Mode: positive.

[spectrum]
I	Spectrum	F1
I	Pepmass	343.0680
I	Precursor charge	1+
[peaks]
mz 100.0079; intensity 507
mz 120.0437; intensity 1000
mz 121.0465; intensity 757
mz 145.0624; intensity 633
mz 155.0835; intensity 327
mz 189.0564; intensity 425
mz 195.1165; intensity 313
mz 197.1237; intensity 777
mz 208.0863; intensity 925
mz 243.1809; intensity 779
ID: No annotation. RT 11.5 min.

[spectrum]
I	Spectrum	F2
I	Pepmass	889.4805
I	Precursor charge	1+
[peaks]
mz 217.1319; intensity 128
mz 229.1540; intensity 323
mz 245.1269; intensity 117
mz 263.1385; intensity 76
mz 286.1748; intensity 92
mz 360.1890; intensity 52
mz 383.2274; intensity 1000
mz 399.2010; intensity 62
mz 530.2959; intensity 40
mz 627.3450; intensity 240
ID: Tentatively CCC(C)C(NC(=O)C1CCCN1C(=O)CNC(=O)C1CCCN1C(=O)C(Cc1ccccc1)NC(=O)C1CCCN1C(=O)C(Cc1ccc(O)cc1)NC(=O)C(N)C(C)C)C(=O)O or a related isomer (C46H64N8O10, [M+H]+). Class: Carboxylic acids and derivatives. RT 9.3 min.
Annotated peaks: 263.1385 C14H19N2O3+ | 245.1269 C14H17N2O2+ | 229.1540 C11H21N2O3+ | 217.1319 C13H17N2O+
Chance of each structure for C46H64N8O10 [M+H]+: CCC(C)C(NC(=O)C1CCCN1C(=O)CNC(=O)C1CCCN1C(=O)C(Cc1ccccc1)NC(=O)C1CCCN1C(=O)C(Cc1ccc(O)cc1)NC(=O)C(N)C(C)C)C(=O)O (0.38) | none of these (0.62)

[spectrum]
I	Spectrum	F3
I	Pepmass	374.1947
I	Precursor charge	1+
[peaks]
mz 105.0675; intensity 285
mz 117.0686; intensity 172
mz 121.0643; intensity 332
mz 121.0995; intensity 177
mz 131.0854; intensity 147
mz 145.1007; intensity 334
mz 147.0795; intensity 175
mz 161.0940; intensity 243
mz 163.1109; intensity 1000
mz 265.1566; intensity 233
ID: Tentative composition C21H28NO5+. RT 11.0 min.
Annotated peaks: 265.1566 C19H21O+ loss of C2H7NO4 | 163.1109 C11H15O+ | 161.0940 C11H13O+ | 147.0795 C10H11O+ | 145.1007 C11H13+ | 131.0854 C10H11+ | 121.0995 C9H13+ | 121.0643 C8H9O+ | 117.0686 C9H9+

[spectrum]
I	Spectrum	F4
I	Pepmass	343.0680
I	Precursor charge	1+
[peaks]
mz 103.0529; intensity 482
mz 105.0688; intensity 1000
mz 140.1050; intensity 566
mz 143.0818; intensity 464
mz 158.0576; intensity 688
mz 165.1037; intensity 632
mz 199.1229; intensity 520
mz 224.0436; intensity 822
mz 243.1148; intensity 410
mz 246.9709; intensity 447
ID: Fragments with one fitting formula: 105.0688 C8H9+. RT 11.4 min.

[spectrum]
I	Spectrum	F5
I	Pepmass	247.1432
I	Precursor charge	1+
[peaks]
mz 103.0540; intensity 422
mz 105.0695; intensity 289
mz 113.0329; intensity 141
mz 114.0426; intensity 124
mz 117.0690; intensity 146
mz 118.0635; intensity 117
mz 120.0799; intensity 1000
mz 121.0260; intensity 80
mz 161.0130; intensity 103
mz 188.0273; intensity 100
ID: Tentative composition C14H19N2O2+. RT 9.0 min.
Annotated peaks: 120.0799 C8H10N+ loss of C6H9NO2 | 118.0635 C8H8N+ loss of C6H11NO2 | 117.0690 C9H9+ loss of C5H10N2O2 | 113.0329 C4H5N2O2+ loss of C10H14 | 105.0695 C8H9+ loss of C6H10N2O2 | 103.0540 C8H7+ loss of C6H12N2O2

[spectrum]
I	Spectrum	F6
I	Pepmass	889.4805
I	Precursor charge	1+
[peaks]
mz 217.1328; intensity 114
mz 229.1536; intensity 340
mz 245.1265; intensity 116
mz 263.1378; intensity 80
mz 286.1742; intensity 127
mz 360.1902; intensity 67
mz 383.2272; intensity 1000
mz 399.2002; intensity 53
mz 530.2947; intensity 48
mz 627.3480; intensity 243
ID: Tentatively CCC(C)C(NC(=O)C1CCCN1C(=O)CNC(=O)C1CCCN1C(=O)C(Cc1ccccc1)NC(=O)C1CCCN1C(=O)C(Cc1ccc(O)cc1)NC(=O)C(N)C(C)C)C(=O)O or a related isomer (C46H64N8O10, [M+H]+). Class: Carboxylic acids and derivatives. RT 9.1 min.
Annotated peaks: 263.1378 C14H19N2O3+ | 245.1265 C14H17N2O2+ | 229.1536 C11H21N2O3+ | 217.1328 C13H17N2O+
Chance of each structure for C46H64N8O10 [M+H]+: CCC(C)C(NC(=O)C1CCCN1C(=O)CNC(=O)C1CCCN1C(=O)C(Cc1ccccc1)NC(=O)C1CCCN1C(=O)C(Cc1ccc(O)cc1)NC(=O)C(N)C(C)C)C(=O)O (0.38) | none of these (0.62)

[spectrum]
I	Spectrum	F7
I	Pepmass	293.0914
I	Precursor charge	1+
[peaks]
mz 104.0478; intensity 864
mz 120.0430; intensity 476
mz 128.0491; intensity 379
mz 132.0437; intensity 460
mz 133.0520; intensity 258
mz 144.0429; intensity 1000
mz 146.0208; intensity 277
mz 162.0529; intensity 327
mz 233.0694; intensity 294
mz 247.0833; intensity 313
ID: Likely formula C17H12N2O3 ([M+H]+, ion C17H13N2O3+). RT 10.4 min.
Annotated peaks: 233.0694 C15H9N2O+ loss of C2H4O2 | 162.0529 C9H8NO2+ loss of C8H5NO | 144.0429 C9H6NO+ loss of C8H7NO2 | 133.0520 C8H7NO+• | 132.0437 C8H6NO+ loss of C9H7NO2 | 128.0491 C9H6N+ loss of C8H7NO3 | 120.0430 C7H6NO+ loss of C10H7NO2 | 104.0478 C7H6N+ loss of C10H7NO3
Chance of each structure for C17H12N2O3 [M+H]+: O=C1CC2(O)c3ccccc3N3C(=O)c4ccccc4N1C32 (0.30) | O=C1C2ON=C(c3ccccc3)C2C(=O)N1c1ccccc1 (0.04) | none of these (0.66)

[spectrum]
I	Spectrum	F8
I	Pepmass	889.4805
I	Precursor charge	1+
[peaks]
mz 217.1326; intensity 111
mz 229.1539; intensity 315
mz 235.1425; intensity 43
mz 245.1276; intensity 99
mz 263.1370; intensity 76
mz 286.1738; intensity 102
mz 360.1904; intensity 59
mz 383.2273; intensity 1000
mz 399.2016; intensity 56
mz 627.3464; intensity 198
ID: Tentatively CCC(C)C(NC(=O)C1CCCN1C(=O)CNC(=O)C1CCCN1C(=O)C(Cc1ccccc1)NC(=O)C1CCCN1C(=O)C(Cc1ccc(O)cc1)NC(=O)C(N)C(C)C)C(=O)O or a related isomer (C46H64N8O10, [M+H]+). Class: Carboxylic acids and derivatives. RT 9.2 min.
Annotated peaks: 263.1370 C14H19N2O3+ | 245.1276 C14H17N2O2+ | 235.1425 C13H19N2O2+ | 229.1539 C11H21N2O3+ | 217.1326 C13H17N2O+
Chance of each structure for C46H64N8O10 [M+H]+: CCC(C)C(NC(=O)C1CCCN1C(=O)CNC(=O)C1CCCN1C(=O)C(Cc1ccccc1)NC(=O)C1CCCN1C(=O)C(Cc1ccc(O)cc1)NC(=O)C(N)C(C)C)C(=O)O (0.38) | none of these (0.62)

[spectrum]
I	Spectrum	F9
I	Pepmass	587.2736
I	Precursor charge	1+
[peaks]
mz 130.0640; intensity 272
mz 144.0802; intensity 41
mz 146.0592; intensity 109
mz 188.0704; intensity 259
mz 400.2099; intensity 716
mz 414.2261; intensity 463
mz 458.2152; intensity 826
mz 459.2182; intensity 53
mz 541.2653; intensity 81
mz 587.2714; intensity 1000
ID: Tentative composition C34H39N2O7+. RT 10.5 min.
Annotated peaks: 587.2714 C34H39N2O7+ (precursor) | 541.2653 C33H37N2O5+ loss of CH2O2 | 458.2152 C25H32NO7+ loss of C9H7N | 414.2261 C24H32NO5+ loss of C10H7NO2 | 400.2099 C23H30NO5+ loss of C11H9NO2 | 188.0704 C11H10NO2+ | 146.0592 C9H8NO+ | 144.0802 C10H10N+ | 130.0640 C9H8N+

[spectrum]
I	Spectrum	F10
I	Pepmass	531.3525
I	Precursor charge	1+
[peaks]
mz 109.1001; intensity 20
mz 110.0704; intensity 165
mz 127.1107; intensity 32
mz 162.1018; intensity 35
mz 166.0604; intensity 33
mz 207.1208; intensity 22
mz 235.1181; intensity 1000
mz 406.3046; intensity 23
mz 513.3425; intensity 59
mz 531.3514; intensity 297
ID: Formula candidates: C29H47N4O5+, score 0.39. RT 11.5 min.

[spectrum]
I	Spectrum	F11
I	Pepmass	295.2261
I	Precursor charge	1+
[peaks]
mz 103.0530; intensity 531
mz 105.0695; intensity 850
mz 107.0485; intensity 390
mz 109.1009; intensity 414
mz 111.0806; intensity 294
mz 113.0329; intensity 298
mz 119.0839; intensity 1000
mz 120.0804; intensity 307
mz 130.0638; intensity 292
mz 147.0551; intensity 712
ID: Fragments with one fitting formula: 111.0806 C7H11O+, 109.1009 C8H13+, 105.0695 C8H9+. RT 11.1 min.

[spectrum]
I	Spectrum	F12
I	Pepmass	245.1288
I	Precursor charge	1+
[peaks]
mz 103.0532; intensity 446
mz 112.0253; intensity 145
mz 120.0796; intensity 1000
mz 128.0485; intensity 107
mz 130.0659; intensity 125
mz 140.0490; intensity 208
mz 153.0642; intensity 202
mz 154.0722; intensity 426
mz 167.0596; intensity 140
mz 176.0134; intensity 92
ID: Tentatively cyclo(L-Phe-D-Pro), O=C1NC(Cc2ccccc2)C(=O)N2CCCC12 or a related isomer (C14H16N2O2, [M+H]+). Class: Carboxylic acids and derivatives. RT 8.9 min.
Annotated peaks: 167.0596 C11H7N2+ loss of C3H10O2 | 154.0722 C7H10N2O2+• | 153.0642 C7H9N2O2+ loss of C7H8 | 140.0490 C10H6N+ loss of C4H11NO2 | 128.0485 C9H6N+ loss of C5H11NO2 | 120.0796 C8H10N+ loss of C6H7NO2 | 112.0253 C4H4N2O2+• | 103.0532 C8H7+ loss of C6H10N2O2
Chance of each structure for C14H16N2O2 [M+H]+: cyclo(L-Phe-D-Pro), O=C1NC(Cc2ccccc2)C(=O)N2CCCC12 (0.59) | none of these (0.41)

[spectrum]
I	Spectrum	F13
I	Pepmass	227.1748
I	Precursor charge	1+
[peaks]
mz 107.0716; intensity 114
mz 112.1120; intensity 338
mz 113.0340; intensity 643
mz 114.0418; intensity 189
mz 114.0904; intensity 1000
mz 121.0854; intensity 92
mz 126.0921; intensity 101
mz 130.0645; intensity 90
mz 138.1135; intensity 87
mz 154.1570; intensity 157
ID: Tentative composition C12H23N2O2+. RT 9.5 min.
Annotated peaks: 114.0904 C6H12NO+ loss of C6H11NO | 113.0340 C4H5N2O2+ loss of C8H18 | 112.1120 C7H14N+ loss of C5H9NO2 | 107.0716 C7H9N+•

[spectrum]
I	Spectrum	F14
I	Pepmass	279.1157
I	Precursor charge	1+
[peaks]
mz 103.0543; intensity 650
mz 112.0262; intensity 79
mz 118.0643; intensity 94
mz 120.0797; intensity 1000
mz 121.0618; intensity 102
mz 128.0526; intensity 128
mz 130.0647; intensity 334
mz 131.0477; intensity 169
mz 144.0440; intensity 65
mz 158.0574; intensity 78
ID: Likely formula C14H18N2O2S ([M+H]+, ion C14H19N2O2S+). Class: Carboxylic acids and derivatives. RT 8.8 min.
Annotated peaks: 144.0440 C9H6NO+ loss of C5H13NOS | 131.0477 C9H7O+ loss of C5H12N2OS | 130.0647 C9H8N+ loss of C5H11NO2S | 128.0526 C6H10NS+ loss of C8H9NO2 | 120.0797 C8H10N+ loss of C6H9NO2S | 118.0643 C8H8N+ loss of C6H11NO2S | 103.0543 C8H7+ loss of C6H12N2O2S
Chance of each structure for C14H18N2O2S [M+H]+: 3-benzyl-6-(2-methylsulfanylethyl)piperazine-2,5-dione, CSCCC1NC(=O)C(Cc2ccccc2)NC1=O (in silico) (0.21) | none of these (0.79)

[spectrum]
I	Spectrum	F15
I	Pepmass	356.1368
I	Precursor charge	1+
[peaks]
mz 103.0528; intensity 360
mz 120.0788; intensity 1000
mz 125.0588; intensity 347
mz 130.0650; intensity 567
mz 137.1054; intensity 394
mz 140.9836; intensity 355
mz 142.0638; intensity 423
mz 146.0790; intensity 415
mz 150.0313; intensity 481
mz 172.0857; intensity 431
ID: Fragments with one fitting formula: 142.0638 C10H8N+, 130.0650 C9H8N+. Often a marker: 130.0650 (indole methylene); isomers are possible. RT 9.9 min.

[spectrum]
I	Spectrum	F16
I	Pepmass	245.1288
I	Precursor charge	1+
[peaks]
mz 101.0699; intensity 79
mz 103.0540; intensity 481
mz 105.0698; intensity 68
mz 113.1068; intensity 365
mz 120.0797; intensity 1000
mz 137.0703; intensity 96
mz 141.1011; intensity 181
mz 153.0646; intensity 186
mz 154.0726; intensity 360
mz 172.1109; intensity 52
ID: Tentatively cyclo(L-Phe-D-Pro), O=C1NC(Cc2ccccc2)C(=O)N2CCCC12 or a related isomer (C14H16N2O2, [M+H]+). RT 8.6 min.
Annotated peaks: 172.1109 C12H14N+ loss of C2H3NO2 | 154.0726 C7H10N2O2+• | 153.0646 C7H9N2O2+ loss of C7H8 | 141.1011 C7H13N2O+ loss of C7H4O | 137.0703 C7H9N2O+ loss of C7H8O | 120.0797 C8H10N+ loss of C6H7NO2 | 113.1068 C6H13N2+ loss of C8H4O2 | 105.0698 C8H9+ loss of C6H8N2O2 | 103.0540 C8H7+ loss of C6H10N2O2 | 101.0699 C4H9N2O+ loss of C10H8O
Chance of each structure for C14H16N2O2 [M+H]+: cyclo(L-Phe-D-Pro), O=C1NC(Cc2ccccc2)C(=O)N2CCCC12 (0.65) | none of these (0.35)

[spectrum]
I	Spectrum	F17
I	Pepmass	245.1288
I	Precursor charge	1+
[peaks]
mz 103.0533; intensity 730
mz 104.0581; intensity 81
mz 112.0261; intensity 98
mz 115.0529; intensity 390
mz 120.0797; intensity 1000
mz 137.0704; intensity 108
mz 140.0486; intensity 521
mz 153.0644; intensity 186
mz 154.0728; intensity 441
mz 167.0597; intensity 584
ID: [M+H]+ of C14H16N2O2; probably cyclo(L-Phe-D-Pro), O=C1NC(Cc2ccccc2)C(=O)N2CCCC12 or a near isomer. Class: Carboxylic acids and derivatives. RT 8.8 min.
Annotated peaks: 167.0597 C11H7N2+ loss of C3H10O2 | 154.0728 C7H10N2O2+• | 153.0644 C7H9N2O2+ loss of C7H8 | 140.0486 C10H6N+ loss of C4H11NO2 | 137.0704 C7H9N2O+ loss of C7H8O | 120.0797 C8H10N+ loss of C6H7NO2 | 115.0529 C9H7+ loss of C5H10N2O2 | 103.0533 C8H7+ loss of C6H10N2O2
Chance of each structure for C14H16N2O2 [M+H]+: cyclo(L-Phe-D-Pro), O=C1NC(Cc2ccccc2)C(=O)N2CCCC12 (0.72) | none of these (0.28)

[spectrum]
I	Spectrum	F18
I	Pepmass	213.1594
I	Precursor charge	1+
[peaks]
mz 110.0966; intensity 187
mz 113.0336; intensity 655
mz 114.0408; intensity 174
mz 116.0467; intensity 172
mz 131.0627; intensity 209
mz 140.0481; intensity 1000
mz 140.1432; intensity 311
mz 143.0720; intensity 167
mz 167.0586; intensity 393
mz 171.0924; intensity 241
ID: Tentative composition C11H21N2O2+. Some main peaks are unassigned, so the spectrum may be mixed. RT 8.4 min.

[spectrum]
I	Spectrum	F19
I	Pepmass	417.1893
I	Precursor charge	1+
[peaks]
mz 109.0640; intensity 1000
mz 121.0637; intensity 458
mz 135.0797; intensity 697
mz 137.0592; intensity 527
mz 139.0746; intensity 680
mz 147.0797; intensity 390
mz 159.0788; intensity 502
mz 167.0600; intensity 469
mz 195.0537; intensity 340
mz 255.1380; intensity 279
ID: Tentative composition C23H29O7+. RT 11.0 min.
Annotated peaks: 255.1380 C17H19O2+ loss of C6H10O5 | 159.0788 C11H11O+ | 147.0797 C10H11O+ | 139.0746 C8H11O2+ | 137.0592 C8H9O2+ | 135.0797 C9H11O+ | 121.0637 C8H9O+ | 109.0640 C7H9O+

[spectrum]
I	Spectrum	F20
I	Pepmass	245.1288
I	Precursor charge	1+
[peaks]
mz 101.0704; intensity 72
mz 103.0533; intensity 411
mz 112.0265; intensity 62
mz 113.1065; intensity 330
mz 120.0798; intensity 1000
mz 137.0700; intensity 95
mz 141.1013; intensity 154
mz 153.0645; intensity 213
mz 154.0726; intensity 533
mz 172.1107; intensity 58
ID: Tentatively cyclo(L-Phe-D-Pro), O=C1NC(Cc2ccccc2)C(=O)N2CCCC12 or a related isomer (C14H16N2O2, [M+H]+). Class: Carboxylic acids and derivatives. RT 8.4 min.
Annotated peaks: 172.1107 C12H14N+ loss of C2H3NO2 | 154.0726 C7H10N2O2+• | 153.0645 C7H9N2O2+ loss of C7H8 | 141.1013 C7H13N2O+ loss of C7H4O | 137.0700 C7H9N2O+ loss of C7H8O | 120.0798 C8H10N+ loss of C6H7NO2 | 113.1065 C6H13N2+ loss of C8H4O2 | 103.0533 C8H7+ loss of C6H10N2O2 | 101.0704 C4H9N2O+ loss of C10H8O
Chance of each structure for C14H16N2O2 [M+H]+: cyclo(L-Phe-D-Pro), O=C1NC(Cc2ccccc2)C(=O)N2CCCC12 (0.61) | none of these (0.39)

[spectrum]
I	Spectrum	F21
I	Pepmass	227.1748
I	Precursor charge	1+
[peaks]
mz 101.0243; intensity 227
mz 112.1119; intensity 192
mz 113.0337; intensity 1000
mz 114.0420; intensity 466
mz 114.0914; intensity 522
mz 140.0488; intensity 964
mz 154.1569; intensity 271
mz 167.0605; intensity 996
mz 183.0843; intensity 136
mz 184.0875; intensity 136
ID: The ion is C12H23N2O2+. Some main peaks are unassigned, so the spectrum may be mixed. RT 9.2 min.

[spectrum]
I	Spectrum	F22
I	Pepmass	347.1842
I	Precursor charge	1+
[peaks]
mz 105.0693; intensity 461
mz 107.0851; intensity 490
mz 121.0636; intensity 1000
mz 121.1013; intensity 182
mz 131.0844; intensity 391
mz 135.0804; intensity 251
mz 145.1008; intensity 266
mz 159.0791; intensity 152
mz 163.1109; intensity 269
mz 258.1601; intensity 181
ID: Likely formula C20H26O5 ([M+H]+, ion C20H27O5+). RT 10.3 min.
Annotated peaks: 258.1601 C17H22O2+• | 163.1109 C11H15O+ loss of C9H12O4 | 159.0791 C11H11O+ loss of C9H16O4 | 145.1008 C11H13+ | 135.0804 C9H11O+ | 131.0844 C10H11+ | 121.1013 C9H13+ | 121.0636 C8H9O+ | 107.0851 C8H11+ | 105.0693 C8H9+

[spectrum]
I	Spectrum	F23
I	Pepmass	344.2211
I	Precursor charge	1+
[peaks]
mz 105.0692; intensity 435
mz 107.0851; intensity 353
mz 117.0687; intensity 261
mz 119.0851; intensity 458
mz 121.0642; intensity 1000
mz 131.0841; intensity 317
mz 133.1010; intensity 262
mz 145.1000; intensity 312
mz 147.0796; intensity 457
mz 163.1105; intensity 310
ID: Tentative composition C21H30NO3+. Class: Steroids and steroid derivatives. RT 8.5 min.
Annotated peaks: 163.1105 C11H15O+ loss of C10H15NO2 | 147.0796 C10H11O+ loss of C11H19NO2 | 145.1000 C11H13+ loss of C10H17NO3 | 133.1010 C10H13+ | 131.0841 C10H11+ | 121.0642 C8H9O+ | 119.0851 C9H11+ | 117.0687 C9H9+ | 107.0851 C8H11+ | 105.0692 C8H9+

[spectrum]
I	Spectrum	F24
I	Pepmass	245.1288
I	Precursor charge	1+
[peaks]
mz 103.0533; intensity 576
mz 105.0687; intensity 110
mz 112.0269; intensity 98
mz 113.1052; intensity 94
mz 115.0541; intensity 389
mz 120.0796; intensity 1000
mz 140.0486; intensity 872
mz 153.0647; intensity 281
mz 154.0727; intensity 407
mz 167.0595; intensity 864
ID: [M+H]+ of C14H16N2O2; probably cyclo(L-Phe-D-Pro), O=C1NC(Cc2ccccc2)C(=O)N2CCCC12 or a near isomer. Class: Carboxylic acids and derivatives. RT 8.7 min.
Annotated peaks: 167.0595 C11H7N2+ loss of C3H10O2 | 154.0727 C7H10N2O2+• | 153.0647 C7H9N2O2+ loss of C7H8 | 140.0486 C10H6N+ loss of C4H11NO2 | 120.0796 C8H10N+ loss of C6H7NO2 | 115.0541 C9H7+ loss of C5H10N2O2 | 105.0687 C8H9+ loss of C6H8N2O2 | 103.0533 C8H7+ loss of C6H10N2O2
Chance of each structure for C14H16N2O2 [M+H]+: cyclo(L-Phe-D-Pro), O=C1NC(Cc2ccccc2)C(=O)N2CCCC12 (0.73) | none of these (0.27)

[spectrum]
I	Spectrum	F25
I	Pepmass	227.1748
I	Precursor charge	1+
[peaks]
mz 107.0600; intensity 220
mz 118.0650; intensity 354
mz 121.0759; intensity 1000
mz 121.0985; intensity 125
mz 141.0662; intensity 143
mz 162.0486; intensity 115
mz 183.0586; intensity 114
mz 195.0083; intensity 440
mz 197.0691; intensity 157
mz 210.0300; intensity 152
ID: Likely formula C12H22N2O2 ([M+H]+, ion C12H23N2O2+). RT 9.6 min.
Annotated peaks: 141.0662 C6H9N2O2+ loss of C6H14 | 121.0759 C7H9N2+ loss of C5H14O2 | 118.0650 C8H8N+ loss of C4H15NO2 | 107.0600 C6H7N2+ loss of C6H16O2

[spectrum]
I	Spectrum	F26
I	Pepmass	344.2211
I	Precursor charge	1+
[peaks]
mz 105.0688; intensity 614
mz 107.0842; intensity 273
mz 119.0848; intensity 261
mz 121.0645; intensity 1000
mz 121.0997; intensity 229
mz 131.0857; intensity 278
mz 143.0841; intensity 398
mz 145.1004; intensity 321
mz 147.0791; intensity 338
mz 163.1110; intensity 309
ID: Likely formula C21H29NO3 ([M+H]+, ion C21H30NO3+). Class: Steroids and steroid derivatives. RT 8.6 min.
Annotated peaks: 163.1110 C11H15O+ loss of C10H15NO2 | 147.0791 C10H11O+ loss of C11H19NO2 | 145.1004 C11H13+ loss of C10H17NO3 | 143.0841 C11H11+ | 131.0857 C10H11+ | 121.0997 C9H13+ | 121.0645 C8H9O+ | 119.0848 C9H11+ | 107.0842 C8H11+ | 105.0688 C8H9+

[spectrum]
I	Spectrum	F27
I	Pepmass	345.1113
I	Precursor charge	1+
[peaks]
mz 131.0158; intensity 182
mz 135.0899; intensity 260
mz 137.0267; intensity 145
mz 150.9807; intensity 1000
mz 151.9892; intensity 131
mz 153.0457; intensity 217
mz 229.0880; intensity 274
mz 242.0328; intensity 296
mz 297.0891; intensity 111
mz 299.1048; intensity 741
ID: Formula candidates: C14H21N2O6S+, score 0.54. Top candidate: [M+H]+ of C14H20N2O6S. Assuming C14H21N2O6S+: assigned ions: 299.1048 C13H19N2O4S+, 297.0891 C13H17N2O4S+, 229.0880 C11H17O3S+, 150.9807 C2H3N2O4S+, 137.0267 C4H9O3S+, 135.0899 C8H11N2+, 131.0158 C5H7O2S+. Losses from the precursor: CH2O2 to 299.1048. RT 9.6 min.

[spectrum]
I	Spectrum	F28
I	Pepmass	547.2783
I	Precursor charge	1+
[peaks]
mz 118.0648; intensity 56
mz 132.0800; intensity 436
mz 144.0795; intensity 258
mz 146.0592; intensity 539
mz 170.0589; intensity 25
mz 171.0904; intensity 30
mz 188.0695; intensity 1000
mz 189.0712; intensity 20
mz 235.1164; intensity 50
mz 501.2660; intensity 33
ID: Fragments with one fitting formula: 144.0795 C10H10N+, 132.0800 C9H10N+, 118.0648 C8H8N+. RT 10.4 min.

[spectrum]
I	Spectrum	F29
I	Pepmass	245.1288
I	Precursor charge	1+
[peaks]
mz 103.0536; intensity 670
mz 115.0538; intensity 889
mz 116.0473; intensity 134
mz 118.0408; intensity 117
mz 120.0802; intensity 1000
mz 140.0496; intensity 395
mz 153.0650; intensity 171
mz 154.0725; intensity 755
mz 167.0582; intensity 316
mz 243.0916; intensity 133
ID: [M+H]+ of C14H16N2O2; probably cyclo(L-Phe-D-Pro), O=C1NC(Cc2ccccc2)C(=O)N2CCCC12 or a near isomer. Class: Carboxylic acids and derivatives. RT 9.1 min.
Annotated peaks: 154.0725 C7H10N2O2+• | 153.0650 C7H9N2O2+ loss of C7H8 | 140.0496 C10H6N+ loss of C4H11NO2 | 120.0802 C8H10N+ loss of C6H7NO2 | 118.0408 C8H6O+• | 115.0538 C9H7+ loss of C5H10N2O2 | 103.0536 C8H7+ loss of C6H10N2O2
Chance of each structure for C14H16N2O2 [M+H]+: cyclo(L-Phe-D-Pro), O=C1NC(Cc2ccccc2)C(=O)N2CCCC12 (0.71) | none of these (0.29)

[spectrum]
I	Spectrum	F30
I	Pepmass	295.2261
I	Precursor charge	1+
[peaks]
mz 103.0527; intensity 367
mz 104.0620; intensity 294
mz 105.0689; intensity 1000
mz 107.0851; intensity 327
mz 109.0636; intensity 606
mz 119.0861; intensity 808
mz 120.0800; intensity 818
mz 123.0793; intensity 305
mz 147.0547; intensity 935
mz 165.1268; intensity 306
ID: Fragments with one fitting formula: 107.0851 C8H11+, 105.0689 C8H9+. RT 11.2 min.

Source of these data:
Species named by the depositors: Environmental
Mass spectrometer: Agilent 6545 LC/Q-TOF
Treatment: CortisoneAcetate
Medium: GAM medium
Project: Drug metabolism by the human gut microbiome
